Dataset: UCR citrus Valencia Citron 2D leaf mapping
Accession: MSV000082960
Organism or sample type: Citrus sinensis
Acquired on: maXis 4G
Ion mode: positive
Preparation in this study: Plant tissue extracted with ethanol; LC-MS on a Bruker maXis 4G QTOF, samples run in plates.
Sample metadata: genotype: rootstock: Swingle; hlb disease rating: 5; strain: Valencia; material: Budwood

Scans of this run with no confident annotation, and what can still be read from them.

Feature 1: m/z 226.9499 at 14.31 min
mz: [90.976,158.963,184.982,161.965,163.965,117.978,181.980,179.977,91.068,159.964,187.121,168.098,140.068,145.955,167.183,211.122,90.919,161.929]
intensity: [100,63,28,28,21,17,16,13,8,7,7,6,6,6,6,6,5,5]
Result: Likely inorganic or metal-containing ion.

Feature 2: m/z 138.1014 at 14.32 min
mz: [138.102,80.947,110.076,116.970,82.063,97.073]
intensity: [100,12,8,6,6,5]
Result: Ion formula C7H12N3+; adduct and structure open. This scan alone may not settle the call.

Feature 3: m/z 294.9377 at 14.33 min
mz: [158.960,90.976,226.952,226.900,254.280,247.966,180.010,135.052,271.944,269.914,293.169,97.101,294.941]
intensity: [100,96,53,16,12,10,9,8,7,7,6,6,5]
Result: Likely salt cluster ion: C4O4F6Na3+.

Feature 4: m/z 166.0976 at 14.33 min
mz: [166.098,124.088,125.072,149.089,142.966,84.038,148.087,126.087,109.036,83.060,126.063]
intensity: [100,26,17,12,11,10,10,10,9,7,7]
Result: Ion formula probably C8H12N3O+. This scan alone may not settle the call.

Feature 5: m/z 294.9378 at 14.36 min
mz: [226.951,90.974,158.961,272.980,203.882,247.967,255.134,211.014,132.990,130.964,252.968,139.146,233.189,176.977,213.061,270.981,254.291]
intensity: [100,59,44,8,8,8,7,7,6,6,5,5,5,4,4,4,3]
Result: Likely salt cluster ion: C4O4F6Na3+.

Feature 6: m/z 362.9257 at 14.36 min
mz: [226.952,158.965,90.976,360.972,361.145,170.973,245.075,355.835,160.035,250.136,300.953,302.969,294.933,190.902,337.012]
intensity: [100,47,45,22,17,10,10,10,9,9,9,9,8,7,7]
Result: Likely inorganic or metal-containing ion.

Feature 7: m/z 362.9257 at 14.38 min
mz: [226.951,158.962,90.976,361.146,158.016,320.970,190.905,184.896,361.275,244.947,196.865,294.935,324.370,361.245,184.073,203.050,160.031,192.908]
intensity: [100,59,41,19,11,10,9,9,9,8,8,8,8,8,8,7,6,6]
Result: Likely inorganic or metal-containing ion.

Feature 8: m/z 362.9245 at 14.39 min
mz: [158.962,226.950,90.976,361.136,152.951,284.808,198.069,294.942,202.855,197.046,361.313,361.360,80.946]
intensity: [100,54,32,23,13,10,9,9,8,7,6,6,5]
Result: Likely inorganic or metal-containing ion.

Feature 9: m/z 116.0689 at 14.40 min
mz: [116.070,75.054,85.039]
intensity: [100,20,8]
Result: Ion formula probably C5H10NO2+. This scan alone may not settle the call.

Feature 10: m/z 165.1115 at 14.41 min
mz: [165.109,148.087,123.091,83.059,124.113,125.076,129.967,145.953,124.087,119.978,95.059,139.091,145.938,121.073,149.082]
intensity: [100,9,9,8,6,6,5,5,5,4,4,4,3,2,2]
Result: The ion at 83.059 would be the monomer if this is a proton-bound dimer. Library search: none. Tentative formulas, best first: C8H13N4+ 0.83. Under C8H13N4+: fragments: 149.082 C7H9N4+, 148.087 C8H10N3+, 124.087 C6H10N3+, 123.091 C7H11N2+, 95.059 C5H7N2+, 83.059 C4H7N2+.

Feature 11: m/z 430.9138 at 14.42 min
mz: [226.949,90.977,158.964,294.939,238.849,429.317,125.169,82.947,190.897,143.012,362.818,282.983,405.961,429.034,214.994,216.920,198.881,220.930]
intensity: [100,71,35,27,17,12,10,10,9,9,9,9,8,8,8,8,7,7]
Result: Likely inorganic or metal-containing ion. This scan alone may not settle the call.

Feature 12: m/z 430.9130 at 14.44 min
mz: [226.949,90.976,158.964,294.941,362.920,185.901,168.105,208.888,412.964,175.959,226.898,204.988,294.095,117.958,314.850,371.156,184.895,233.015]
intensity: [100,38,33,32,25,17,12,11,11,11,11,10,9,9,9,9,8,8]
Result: Likely inorganic or metal-containing ion. This scan alone may not settle the call.

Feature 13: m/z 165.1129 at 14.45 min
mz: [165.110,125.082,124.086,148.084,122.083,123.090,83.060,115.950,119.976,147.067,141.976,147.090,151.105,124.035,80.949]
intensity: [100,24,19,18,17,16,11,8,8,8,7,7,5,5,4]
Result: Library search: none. Formula: undetermined. Small ions: 83.060 C4H7N2+.

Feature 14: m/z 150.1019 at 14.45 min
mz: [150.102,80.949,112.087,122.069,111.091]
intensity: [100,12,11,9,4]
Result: Likely formula C8H11N3 ([M+H]+, ion C8H12N3+).
Peaks:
  111.091: C6H11N2+ loss of C2HN
  112.087: C5H10N3+ loss of C3H2
  122.069: C6H8N3+ loss of C2H4
  150.102: C8H12N3+ precursor

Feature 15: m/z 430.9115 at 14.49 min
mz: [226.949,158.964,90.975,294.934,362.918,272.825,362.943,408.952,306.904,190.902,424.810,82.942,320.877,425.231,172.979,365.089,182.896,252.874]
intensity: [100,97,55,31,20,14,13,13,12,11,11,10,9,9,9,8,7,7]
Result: Likely inorganic or metal-containing ion.
